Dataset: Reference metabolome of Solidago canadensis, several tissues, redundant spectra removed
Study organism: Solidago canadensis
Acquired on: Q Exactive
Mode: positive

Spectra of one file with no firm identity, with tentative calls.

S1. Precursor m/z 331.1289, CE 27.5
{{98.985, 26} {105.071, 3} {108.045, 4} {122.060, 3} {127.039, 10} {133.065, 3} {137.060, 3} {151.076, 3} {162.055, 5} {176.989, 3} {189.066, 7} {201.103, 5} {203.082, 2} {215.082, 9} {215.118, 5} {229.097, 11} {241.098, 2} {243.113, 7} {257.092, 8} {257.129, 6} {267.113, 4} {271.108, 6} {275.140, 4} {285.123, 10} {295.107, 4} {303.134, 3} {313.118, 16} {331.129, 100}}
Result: Mass differences fit H2O to 313.118, CH2O2 to 285.123, C2H4O2 to 271.108, C2H2O3 to 257.129. Assigned ions: 313.118 C17H17N2O4+, 285.123 C16H17N2O3+, 229.097 C13H13N2O2+. Tentative composition C17H19N2O5+.

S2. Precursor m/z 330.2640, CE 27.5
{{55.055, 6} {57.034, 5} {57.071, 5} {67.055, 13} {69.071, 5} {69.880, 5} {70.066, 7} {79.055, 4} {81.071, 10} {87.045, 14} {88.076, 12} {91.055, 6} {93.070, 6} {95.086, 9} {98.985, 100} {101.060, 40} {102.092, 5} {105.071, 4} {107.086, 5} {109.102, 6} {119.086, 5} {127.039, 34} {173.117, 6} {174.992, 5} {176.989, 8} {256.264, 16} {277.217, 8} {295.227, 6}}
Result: Mass differences fit C2H2O3 to 256.264. C18H36NO4+; most likely C18H32O4 as [M+NH4]+. No structure assigned.

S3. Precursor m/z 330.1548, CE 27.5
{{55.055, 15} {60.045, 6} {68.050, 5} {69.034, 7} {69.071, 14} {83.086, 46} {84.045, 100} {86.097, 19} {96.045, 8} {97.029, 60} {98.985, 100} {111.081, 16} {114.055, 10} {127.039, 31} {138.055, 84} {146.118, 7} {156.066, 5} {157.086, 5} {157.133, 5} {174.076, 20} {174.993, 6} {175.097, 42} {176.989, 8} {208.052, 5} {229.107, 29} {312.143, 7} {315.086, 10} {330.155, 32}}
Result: Tentative composition C15H24NO7+.

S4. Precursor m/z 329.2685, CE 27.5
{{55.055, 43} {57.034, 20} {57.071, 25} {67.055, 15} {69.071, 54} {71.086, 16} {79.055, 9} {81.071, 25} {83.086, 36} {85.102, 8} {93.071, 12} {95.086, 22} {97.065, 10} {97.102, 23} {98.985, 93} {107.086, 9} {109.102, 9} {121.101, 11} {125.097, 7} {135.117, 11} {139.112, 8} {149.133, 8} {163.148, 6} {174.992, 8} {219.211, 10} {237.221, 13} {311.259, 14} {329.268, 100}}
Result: Mass differences fit H2O to 311.259. Composition C19H37O4+; not identified further. Class: Glycerolipids.

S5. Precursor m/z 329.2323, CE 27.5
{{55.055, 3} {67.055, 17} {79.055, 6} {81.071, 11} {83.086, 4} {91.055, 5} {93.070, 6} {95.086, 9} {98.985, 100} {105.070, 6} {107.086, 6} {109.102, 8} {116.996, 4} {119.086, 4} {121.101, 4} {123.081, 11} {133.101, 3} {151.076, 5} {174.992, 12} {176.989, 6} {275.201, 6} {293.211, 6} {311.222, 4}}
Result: Tentative composition C18H33O5+. Much of the strong signal is not assigned to this ion.

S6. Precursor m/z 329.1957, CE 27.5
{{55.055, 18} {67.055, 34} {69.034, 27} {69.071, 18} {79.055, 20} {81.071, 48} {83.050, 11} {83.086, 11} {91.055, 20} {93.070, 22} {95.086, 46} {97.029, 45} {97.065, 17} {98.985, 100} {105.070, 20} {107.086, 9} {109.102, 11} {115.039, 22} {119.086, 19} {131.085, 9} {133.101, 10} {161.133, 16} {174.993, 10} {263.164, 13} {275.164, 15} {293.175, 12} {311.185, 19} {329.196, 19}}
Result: Mass differences fit H2O to 311.185, 2 H2O to 293.175, 3 H2O to 275.164. By mass alone: 115.039 C5H7O3+, 105.070 C8H9+, 97.029 C5H5O2+, 95.086 C7H11+, 93.070 C7H9+, 91.055 C7H7+, 81.071 C6H9+, 79.055 C6H7+. No formula scored well. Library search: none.

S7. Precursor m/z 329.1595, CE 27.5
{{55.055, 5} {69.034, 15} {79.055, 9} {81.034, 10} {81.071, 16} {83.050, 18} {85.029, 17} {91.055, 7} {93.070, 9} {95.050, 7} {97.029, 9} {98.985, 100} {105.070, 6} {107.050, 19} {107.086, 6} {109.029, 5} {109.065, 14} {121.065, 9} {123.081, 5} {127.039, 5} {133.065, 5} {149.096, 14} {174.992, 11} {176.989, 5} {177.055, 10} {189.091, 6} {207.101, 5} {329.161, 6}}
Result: Mass differences fit C6H12O6 to 149.096. Tentative composition C16H25O7+. This spectrum alone may not be enough to confirm it.
Chance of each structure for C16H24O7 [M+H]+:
  Rhododendrin, CC(CCc1ccc(O)cc1)OC1OC(CO)C(O)C(O)C1O (0.17)
  not listed (0.83)

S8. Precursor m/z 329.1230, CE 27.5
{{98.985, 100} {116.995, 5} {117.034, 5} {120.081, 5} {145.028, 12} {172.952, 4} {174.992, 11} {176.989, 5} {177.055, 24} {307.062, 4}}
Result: Main product ions: 177.055 C10H9O3+, 145.028 C9H5O2+, 117.034 C8H5O+. C15H21O8+; most likely C15H20O8 as [M+H]+. No structure assigned. Much of the strong signal is not assigned to this ion.

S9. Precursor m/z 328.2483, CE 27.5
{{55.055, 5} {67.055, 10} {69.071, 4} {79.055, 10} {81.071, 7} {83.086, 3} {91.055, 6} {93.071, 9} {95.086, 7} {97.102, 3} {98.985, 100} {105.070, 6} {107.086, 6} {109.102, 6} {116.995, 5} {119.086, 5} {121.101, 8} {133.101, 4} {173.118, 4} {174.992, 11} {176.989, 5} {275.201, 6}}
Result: C18H34NO4+; most likely C18H30O4 as [M+NH4]+. No structure assigned. Much of the strong signal is not assigned to this ion.

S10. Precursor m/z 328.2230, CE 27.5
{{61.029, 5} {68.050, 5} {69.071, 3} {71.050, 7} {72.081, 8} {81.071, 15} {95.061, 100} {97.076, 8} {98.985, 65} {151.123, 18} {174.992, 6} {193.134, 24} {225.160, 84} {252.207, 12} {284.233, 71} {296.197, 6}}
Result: Mass differences fit CO2 to 284.233. Assigned ions: 284.233 C15H30N3O2+, 225.160 C12H21N2O2+, 95.061 C5H7N2+. Tentative composition C16H30N3O4+.

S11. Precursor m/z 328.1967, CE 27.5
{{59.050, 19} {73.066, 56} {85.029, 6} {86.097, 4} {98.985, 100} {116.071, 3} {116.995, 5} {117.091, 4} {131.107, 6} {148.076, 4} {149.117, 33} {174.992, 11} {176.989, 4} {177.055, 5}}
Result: C13H30NO8+; most likely C13H26O8 as [M+NH4]+. No structure assigned. Much of the strong signal is not assigned to this ion.

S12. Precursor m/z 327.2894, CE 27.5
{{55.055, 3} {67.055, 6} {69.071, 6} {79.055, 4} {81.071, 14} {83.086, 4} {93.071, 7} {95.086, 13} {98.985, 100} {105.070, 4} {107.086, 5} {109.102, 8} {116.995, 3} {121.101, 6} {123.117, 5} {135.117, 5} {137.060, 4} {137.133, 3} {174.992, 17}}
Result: Peaks explained: 121.101 C9H13+, 109.102 C8H13+, 95.086 C7H11+, 93.071 C7H9+, 81.071 C6H9+, 67.055 C5H7+. C20H39O3+; most likely C20H38O3 as [M+H]+. No structure assigned. Much of the strong signal is not assigned to this ion.

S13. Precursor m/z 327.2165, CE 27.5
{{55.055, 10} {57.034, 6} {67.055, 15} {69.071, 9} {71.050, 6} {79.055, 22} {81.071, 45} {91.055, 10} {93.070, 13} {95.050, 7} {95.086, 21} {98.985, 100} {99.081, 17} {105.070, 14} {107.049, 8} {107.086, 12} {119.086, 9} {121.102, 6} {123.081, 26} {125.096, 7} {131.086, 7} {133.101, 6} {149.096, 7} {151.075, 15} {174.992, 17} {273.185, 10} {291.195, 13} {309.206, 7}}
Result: Mass differences fit 2 H2O to 291.195. Assigned ions: 123.081 C8H11O+, 81.071 C6H9+. C18H31O5+; most likely C18H30O5 as [M+H]+. No structure assigned.

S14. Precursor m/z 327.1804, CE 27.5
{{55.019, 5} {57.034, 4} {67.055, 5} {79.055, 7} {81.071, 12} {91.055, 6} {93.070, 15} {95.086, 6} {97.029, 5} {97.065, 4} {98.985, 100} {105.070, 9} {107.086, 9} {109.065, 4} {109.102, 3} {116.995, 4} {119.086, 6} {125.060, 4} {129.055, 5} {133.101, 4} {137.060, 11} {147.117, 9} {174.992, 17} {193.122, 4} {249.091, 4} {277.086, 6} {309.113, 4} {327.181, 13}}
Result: By mass alone: 147.117 C11H15+, 107.086 C8H11+, 105.070 C8H9+, 95.086 C7H11+, 93.070 C7H9+, 91.055 C7H7+, 81.071 C6H9+, 79.055 C6H7+. No formula scored well. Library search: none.

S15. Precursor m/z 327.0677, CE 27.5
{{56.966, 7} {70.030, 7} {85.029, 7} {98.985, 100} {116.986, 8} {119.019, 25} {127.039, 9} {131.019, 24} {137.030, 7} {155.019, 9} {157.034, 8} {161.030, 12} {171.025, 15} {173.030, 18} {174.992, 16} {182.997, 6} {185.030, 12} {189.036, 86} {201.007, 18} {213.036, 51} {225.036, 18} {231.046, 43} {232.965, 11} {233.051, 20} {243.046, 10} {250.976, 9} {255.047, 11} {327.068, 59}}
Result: By mass alone: 127.039 C6H7O3+, 85.029 C4H5O2+. No formula scored well. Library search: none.

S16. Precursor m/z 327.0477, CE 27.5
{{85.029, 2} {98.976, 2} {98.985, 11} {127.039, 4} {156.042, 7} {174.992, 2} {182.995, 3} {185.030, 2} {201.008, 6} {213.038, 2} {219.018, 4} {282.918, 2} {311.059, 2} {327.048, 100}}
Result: Peaks explained: 127.039 C6H7O3+, 85.029 C4H5O2+. C15H12NaO7+; most likely C15H12O7 as [M+Na]+. No structure assigned.

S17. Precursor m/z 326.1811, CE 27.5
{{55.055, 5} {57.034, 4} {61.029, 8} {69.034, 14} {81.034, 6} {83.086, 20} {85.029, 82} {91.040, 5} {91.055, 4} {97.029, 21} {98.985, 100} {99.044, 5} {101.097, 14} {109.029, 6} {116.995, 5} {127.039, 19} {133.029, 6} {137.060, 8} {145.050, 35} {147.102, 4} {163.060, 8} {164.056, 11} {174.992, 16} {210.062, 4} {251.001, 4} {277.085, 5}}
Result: C13H28NO8+; most likely C13H24O8 as [M+NH4]+. No structure assigned.

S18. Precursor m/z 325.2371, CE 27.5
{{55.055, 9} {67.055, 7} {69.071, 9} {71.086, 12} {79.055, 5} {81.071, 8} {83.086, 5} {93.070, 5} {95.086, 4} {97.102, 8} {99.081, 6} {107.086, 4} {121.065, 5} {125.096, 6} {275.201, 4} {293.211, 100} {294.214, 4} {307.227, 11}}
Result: Mass differences fit H2O to 307.227, CH4O to 293.211. A weak lead: FA 18:3;O2 methyl ester, C19H32O4, [M+H]+.

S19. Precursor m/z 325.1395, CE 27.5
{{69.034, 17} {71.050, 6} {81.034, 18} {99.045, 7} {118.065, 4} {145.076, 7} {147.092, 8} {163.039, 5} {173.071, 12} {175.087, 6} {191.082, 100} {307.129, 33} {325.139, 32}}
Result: Mass differences fit H2O to 307.129. Likely Quinoxalinedione + 2Methyl +, Cc1cc2[nH]c(=O)c(=O)n(CC(O)C(O)C(O)CO)c2cc1C (C15H20N2O6, [M+H]+).
Chance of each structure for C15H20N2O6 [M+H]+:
  Quinoxalinedione + 2Methyl +, Cc1cc2[nH]c(=O)c(=O)n(CC(O)C(O)C(O)CO)c2cc1C (0.83)
  not listed (0.17)
